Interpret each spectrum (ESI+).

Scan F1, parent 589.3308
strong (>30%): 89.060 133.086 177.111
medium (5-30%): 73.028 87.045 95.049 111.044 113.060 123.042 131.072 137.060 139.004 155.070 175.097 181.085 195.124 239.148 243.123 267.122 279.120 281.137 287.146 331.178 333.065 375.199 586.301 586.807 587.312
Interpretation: Low-mass fragments fit 155.070 C8H11O3+, 133.086 C6H13O3+, 89.060 C4H9O2+. Observed at 4.3 min.

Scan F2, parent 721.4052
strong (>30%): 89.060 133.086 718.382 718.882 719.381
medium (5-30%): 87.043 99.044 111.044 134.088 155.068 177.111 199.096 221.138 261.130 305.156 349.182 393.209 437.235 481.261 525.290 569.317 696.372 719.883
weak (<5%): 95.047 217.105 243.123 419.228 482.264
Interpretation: Low-mass fragments fit 133.086 C6H13O3+, 111.044 C6H7O2+, 87.043 C4H7O2+. Observed at 4.5 min.

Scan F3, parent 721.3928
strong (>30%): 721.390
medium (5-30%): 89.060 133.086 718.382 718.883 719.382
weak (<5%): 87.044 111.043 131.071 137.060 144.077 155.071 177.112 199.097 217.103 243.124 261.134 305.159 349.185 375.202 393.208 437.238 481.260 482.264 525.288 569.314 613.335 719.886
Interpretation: Low-mass fragments fit 133.086 C6H13O3+, 131.071 C6H11O3+, 89.060 C4H9O2+. Observed at 4.5 min.

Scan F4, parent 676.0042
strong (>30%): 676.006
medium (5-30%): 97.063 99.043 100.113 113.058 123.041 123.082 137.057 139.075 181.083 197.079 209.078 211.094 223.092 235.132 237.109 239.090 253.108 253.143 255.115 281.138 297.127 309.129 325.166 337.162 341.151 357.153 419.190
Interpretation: No confident match or formula. Observed at 5.6 min.

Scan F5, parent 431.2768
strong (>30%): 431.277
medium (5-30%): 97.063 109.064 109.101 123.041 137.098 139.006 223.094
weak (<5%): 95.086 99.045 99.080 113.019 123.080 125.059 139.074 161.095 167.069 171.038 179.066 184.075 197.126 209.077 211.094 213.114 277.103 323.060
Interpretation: Assigned ions: 223.094 C10H16NaO4+, 211.094 C9H16NaO4+, 109.101 C8H13+, 109.064 C7H9O+. Ion formula probably C24H40NaO5+. Observed at 5.7 min.

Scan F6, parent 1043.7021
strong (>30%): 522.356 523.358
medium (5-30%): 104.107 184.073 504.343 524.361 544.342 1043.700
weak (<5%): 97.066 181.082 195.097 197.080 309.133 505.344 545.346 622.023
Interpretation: Assigned ions: 504.343 C26H51NO6P+, 184.073 C5H15NO4P+, 104.107 C5H14NO+. Ion formula C52H105N2O14P2+; adduct and structure open. Some main peaks are unassigned, so the spectrum may be mixed. Observed at 7.2 min.

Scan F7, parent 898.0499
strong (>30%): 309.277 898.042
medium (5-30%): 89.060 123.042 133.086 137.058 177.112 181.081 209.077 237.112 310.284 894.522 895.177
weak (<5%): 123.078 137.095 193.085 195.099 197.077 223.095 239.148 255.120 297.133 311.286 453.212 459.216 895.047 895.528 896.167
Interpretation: Low-mass fragments fit 133.086 C6H13O3+, 89.060 C4H9O2+. Observed at 8.1 min.

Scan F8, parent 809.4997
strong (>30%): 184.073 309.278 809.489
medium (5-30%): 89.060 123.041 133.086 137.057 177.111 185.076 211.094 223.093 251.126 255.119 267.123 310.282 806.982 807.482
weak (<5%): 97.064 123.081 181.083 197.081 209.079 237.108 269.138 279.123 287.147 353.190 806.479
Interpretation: Low-mass fragments fit 133.086 C6H13O3+, 89.060 C4H9O2+. Observed at 8.1 min.

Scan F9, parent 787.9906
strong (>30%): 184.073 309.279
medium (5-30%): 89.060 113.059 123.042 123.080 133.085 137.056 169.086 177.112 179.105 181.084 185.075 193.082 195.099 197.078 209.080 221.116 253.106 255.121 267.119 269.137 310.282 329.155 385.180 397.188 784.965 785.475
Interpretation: Low-mass fragments fit 169.086 C9H13O3+, 113.059 C6H9O2+, 89.060 C4H9O2+. Observed at 8.1 min.

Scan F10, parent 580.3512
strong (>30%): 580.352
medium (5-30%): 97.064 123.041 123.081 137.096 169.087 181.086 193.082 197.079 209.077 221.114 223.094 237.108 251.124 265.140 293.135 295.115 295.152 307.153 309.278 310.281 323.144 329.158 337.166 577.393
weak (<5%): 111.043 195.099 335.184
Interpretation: Low-mass fragments fit 137.096 C9H13O+. Observed at 8.6 min.

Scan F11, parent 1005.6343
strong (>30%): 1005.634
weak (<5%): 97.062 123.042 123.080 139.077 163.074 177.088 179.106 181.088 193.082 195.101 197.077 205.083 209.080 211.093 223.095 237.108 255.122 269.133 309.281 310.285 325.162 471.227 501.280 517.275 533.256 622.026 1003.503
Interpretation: Not annotated. Observed at 8.7 min.

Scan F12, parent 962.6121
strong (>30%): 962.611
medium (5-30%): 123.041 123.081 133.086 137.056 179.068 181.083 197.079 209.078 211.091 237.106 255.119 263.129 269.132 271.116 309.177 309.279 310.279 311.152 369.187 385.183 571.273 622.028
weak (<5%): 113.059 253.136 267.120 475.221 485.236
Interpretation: Low-mass fragments fit 133.086 C6H13O3+, 113.059 C6H9O2+. Observed at 8.7 min.

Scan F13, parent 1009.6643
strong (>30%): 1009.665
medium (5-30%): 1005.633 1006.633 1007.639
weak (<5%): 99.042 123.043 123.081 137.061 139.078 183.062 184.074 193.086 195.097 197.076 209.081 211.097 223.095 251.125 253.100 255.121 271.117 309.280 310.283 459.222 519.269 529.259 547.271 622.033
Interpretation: Unassigned. Observed at 8.7 min.

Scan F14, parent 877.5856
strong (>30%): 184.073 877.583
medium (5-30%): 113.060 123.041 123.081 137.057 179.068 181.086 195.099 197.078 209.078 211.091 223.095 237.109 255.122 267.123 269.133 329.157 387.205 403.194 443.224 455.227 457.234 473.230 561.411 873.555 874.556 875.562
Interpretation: Low-mass fragments fit 113.060 C6H9O2+. Observed at 8.8 min.

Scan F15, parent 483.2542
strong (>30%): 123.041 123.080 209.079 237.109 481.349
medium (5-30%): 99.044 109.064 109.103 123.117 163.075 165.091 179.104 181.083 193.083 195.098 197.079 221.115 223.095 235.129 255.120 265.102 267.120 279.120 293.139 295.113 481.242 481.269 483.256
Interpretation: Low-mass fragments fit 123.117 C9H15+, 99.044 C5H7O2+. Observed at 9.0 min.

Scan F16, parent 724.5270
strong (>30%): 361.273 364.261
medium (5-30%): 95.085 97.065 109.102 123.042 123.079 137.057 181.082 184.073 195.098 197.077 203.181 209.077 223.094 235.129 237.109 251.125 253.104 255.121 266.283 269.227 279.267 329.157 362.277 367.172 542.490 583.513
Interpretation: Assigned ions: 364.261 C18H39NO4P+, 361.273 C23H37O3+, 184.073 C5H15NO4P+. Ion formula C41H75NO7P+; adduct and structure open. Observed at 9.9 min.

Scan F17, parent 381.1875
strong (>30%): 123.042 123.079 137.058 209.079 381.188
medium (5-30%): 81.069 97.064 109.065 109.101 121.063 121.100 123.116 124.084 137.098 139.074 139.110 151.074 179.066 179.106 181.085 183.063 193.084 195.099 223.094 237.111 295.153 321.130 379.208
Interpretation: Ion formula probably C18H30NaO7+. This spectrum alone may not be enough to confirm it. Confidence 0.54. Observed at 10.3 min.

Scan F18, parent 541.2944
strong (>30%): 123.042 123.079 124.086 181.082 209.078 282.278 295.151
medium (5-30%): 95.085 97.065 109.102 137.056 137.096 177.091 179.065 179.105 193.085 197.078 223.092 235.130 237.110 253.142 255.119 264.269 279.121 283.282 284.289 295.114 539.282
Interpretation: Low-mass fragments fit 137.096 C9H13O+, 124.086 C6H10N3+, 97.065 C6H9O+. Observed at 11.1 min.

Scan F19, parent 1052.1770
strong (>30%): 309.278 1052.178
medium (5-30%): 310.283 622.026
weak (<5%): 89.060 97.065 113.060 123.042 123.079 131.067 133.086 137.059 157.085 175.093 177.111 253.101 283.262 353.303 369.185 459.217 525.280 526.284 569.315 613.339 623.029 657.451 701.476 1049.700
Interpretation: Low-mass fragments fit 133.086 C6H13O3+, 89.060 C4H9O2+. Observed at 11.3 min.

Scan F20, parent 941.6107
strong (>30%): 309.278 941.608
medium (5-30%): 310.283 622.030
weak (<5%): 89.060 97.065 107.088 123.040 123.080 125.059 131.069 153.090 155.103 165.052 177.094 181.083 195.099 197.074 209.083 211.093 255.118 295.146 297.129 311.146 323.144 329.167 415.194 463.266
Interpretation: Low-mass fragments fit 125.059 C7H9O2+, 89.060 C4H9O2+. Observed at 11.4 min.

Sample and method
Study organism: Homo sapiens
Acquired on: maXis
Run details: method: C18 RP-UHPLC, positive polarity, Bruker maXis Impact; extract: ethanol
Study: CIAO C18-LC-MS/MS Positive Polarity
